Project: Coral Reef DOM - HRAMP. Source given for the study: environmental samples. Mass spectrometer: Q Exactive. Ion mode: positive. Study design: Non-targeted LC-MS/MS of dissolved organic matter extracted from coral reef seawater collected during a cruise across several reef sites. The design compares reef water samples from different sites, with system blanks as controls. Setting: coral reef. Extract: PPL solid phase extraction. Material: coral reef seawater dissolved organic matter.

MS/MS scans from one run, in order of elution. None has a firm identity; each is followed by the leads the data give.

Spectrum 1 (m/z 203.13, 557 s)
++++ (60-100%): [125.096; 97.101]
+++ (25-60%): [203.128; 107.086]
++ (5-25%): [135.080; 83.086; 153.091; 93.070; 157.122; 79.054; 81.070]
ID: By mass alone: 135.080 C9H11O+, 125.096 C8H13O+, 97.101 C7H13+, 83.086 C6H11+, 81.070 C6H9+. No confident formula. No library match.

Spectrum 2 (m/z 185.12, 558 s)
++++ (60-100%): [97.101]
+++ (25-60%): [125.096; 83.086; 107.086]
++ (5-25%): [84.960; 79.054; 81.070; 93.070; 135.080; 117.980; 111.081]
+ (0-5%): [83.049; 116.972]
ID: No confident formula. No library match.

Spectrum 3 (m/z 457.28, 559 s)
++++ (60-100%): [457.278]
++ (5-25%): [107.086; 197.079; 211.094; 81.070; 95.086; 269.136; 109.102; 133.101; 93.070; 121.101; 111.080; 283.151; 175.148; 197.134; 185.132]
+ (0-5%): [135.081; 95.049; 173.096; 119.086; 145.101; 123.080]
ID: By mass alone: 145.101 C11H13+, 135.081 C9H11O+, 133.101 C10H13+, 123.080 C8H11O+, 121.101 C9H13+, 119.086 C9H11+, 111.080 C7H11O+, 109.102 C8H13+, 107.086 C8H11+, 95.086 C7H11+, 95.049 C6H7O+, 93.070 C7H9+, 81.070 C6H9+. No confident formula. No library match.

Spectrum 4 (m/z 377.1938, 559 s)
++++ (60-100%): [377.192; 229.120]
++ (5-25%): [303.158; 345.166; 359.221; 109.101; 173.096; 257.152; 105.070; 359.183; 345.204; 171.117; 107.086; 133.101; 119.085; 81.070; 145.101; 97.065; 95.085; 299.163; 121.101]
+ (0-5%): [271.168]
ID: By mass alone: 171.117 C13H15+, 145.101 C11H13+, 133.101 C10H13+, 121.101 C9H13+, 119.085 C9H11+, 109.101 C8H13+, 107.086 C8H11+, 105.070 C8H9+, 97.065 C6H9O+, 95.085 C7H11+, 81.070 C6H9+. No confident formula. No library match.

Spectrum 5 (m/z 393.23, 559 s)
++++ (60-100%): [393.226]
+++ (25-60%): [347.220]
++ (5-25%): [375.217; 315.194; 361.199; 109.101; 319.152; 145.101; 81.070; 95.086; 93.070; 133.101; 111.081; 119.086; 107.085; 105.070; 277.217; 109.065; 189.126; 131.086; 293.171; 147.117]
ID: By mass alone: 147.117 C11H15+, 145.101 C11H13+, 133.101 C10H13+, 131.086 C10H11+, 119.086 C9H11+, 111.081 C7H11O+, 109.101 C8H13+, 109.065 C7H9O+, 107.085 C8H11+, 105.070 C8H9+, 95.086 C7H11+, 93.070 C7H9+, 81.070 C6H9+. No confident formula. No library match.

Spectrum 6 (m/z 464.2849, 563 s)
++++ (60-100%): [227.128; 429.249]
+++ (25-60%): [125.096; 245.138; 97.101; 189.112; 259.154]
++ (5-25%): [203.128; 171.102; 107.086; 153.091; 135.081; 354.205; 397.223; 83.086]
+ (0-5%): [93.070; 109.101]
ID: By mass alone: 171.102 C9H15O3+, 153.091 C9H13O2+, 135.081 C9H11O+, 125.096 C8H13O+, 107.086 C8H11+, 97.101 C7H13+, 83.086 C6H11+. No confident formula. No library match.

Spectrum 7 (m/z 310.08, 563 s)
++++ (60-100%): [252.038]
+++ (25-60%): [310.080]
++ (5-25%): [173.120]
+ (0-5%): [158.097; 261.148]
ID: No confident formula. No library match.

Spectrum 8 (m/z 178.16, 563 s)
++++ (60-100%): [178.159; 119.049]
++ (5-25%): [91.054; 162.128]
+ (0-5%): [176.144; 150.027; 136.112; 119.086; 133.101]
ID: By mass alone: 162.128 C11H16N+, 91.054 C7H7+. No confident formula. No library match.

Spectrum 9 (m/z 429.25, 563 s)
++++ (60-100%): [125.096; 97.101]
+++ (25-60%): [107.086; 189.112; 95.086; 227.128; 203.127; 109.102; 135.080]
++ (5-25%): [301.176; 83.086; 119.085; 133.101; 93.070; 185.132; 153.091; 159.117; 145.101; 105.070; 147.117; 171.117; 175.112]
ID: By mass alone: 171.117 C13H15+, 159.117 C12H15+, 147.117 C11H15+, 145.101 C11H13+, 135.080 C9H11O+, 133.101 C10H13+, 125.096 C8H13O+, 119.085 C9H11+, 109.102 C8H13+, 107.086 C8H11+, 105.070 C8H9+, 97.101 C7H13+, 95.086 C7H11+, 93.070 C7H9+, 83.086 C6H11+. No confident formula. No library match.

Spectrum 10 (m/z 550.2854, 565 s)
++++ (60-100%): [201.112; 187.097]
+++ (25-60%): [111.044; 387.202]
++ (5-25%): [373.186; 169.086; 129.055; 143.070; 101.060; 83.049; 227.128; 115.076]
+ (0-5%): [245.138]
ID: By mass alone: 143.070 C7H11O3+, 129.055 C6H9O3+, 115.076 C6H11O2+, 111.044 C6H7O2+, 101.060 C5H9O2+, 83.049 C5H7O+. No confident formula. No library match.

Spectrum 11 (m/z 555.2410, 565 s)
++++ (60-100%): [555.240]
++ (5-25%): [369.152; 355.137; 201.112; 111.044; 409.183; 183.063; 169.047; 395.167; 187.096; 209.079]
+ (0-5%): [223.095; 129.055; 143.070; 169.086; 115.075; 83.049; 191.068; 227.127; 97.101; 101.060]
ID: By mass alone: 143.070 C7H11O3+, 129.055 C6H9O3+, 115.075 C6H11O2+, 111.044 C6H7O2+, 97.101 C7H13+, 83.049 C5H7O+. No confident formula. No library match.

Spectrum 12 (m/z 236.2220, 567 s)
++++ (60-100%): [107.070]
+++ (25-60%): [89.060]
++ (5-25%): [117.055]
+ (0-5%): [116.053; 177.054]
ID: By mass alone: 107.070 C4H11O3+. No confident formula. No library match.

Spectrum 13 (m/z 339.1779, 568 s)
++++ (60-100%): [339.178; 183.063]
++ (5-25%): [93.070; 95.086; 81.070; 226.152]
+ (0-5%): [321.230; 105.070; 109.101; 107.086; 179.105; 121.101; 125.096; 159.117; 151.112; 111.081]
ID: By mass alone: 95.086 C7H11+, 93.070 C7H9+, 81.070 C6H9+. No confident formula. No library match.

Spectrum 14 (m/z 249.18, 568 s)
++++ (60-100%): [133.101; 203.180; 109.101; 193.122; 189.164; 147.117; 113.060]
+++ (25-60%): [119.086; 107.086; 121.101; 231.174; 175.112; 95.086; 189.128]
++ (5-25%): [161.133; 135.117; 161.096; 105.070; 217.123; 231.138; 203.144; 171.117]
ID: No confident formula. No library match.

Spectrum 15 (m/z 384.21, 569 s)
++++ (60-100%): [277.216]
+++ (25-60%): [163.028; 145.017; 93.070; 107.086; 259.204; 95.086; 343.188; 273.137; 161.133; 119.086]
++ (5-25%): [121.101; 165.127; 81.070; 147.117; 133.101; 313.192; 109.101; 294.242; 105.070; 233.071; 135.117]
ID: By mass alone: 165.127 C11H17O+, 161.133 C12H17+, 147.117 C11H15+, 135.117 C10H15+, 133.101 C10H13+, 121.101 C9H13+, 119.086 C9H11+, 109.101 C8H13+, 107.086 C8H11+, 105.070 C8H9+, 95.086 C7H11+, 93.070 C7H9+, 81.070 C6H9+. No confident formula. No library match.

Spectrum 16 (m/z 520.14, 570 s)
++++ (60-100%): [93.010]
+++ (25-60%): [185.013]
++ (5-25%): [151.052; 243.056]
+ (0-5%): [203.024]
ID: No confident formula. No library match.

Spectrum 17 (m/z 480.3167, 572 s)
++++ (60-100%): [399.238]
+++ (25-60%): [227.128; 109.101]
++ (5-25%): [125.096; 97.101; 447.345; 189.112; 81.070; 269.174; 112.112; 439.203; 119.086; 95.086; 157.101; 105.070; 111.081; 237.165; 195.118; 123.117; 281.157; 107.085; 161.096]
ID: By mass alone: 157.101 C12H13+, 125.096 C8H13O+, 123.117 C9H15+, 119.086 C9H11+, 112.112 C7H14N+, 111.081 C7H11O+, 109.101 C8H13+, 107.085 C8H11+, 105.070 C8H9+, 97.101 C7H13+, 95.086 C7H11+, 81.070 C6H9+. No confident formula. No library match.

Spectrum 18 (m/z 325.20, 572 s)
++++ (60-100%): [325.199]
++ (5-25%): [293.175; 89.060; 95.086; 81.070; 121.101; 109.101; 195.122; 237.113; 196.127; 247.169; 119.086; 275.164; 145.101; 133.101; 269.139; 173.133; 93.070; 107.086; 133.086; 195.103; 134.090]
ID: By mass alone: 173.133 C13H17+, 145.101 C11H13+, 133.101 C10H13+, 133.086 C6H13O3+, 121.101 C9H13+, 119.086 C9H11+, 109.101 C8H13+, 107.086 C8H11+, 95.086 C7H11+, 93.070 C7H9+, 89.060 C4H9O2+, 81.070 C6H9+. No confident formula. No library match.

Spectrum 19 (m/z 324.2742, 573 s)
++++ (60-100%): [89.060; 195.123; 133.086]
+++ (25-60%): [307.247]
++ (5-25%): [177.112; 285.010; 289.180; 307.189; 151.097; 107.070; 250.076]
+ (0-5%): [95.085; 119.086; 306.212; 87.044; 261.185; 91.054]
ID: By mass alone: 151.097 C6H15O4+, 107.070 C4H11O3+, 89.060 C4H9O2+. No confident formula. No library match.

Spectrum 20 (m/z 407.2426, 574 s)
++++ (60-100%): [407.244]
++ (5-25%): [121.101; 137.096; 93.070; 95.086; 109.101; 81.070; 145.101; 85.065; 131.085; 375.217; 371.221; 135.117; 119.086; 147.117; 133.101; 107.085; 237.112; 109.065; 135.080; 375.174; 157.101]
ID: By mass alone: 157.101 C12H13+, 147.117 C11H15+, 145.101 C11H13+, 137.096 C9H13O+, 135.117 C10H15+, 135.080 C9H11O+, 133.101 C10H13+, 131.085 C10H11+, 121.101 C9H13+, 119.086 C9H11+, 109.101 C8H13+, 107.085 C8H11+, 95.086 C7H11+, 93.070 C7H9+, 85.065 C5H9O+, 81.070 C6H9+. No confident formula. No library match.

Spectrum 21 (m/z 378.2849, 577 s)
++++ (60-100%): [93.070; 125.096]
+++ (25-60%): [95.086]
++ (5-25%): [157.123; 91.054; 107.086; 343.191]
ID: By mass alone: 157.123 C9H17O2+, 125.096 C8H13O+, 107.086 C8H11+, 95.086 C7H11+, 93.070 C7H9+, 91.054 C7H7+. No confident formula. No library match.

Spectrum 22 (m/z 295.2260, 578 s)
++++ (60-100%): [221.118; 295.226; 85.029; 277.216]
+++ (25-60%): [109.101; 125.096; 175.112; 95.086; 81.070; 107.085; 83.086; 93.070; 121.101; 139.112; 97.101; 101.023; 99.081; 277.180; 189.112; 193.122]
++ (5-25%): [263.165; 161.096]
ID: By mass alone: 139.112 C9H15O+, 125.096 C8H13O+, 121.101 C9H13+, 109.101 C8H13+, 107.085 C8H11+, 101.023 C4H5O3+, 99.081 C6H11O+, 97.101 C7H13+, 95.086 C7H11+, 93.070 C7H9+, 85.029 C4H5O2+, 83.086 C6H11+, 81.070 C6H9+. No confident formula. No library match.
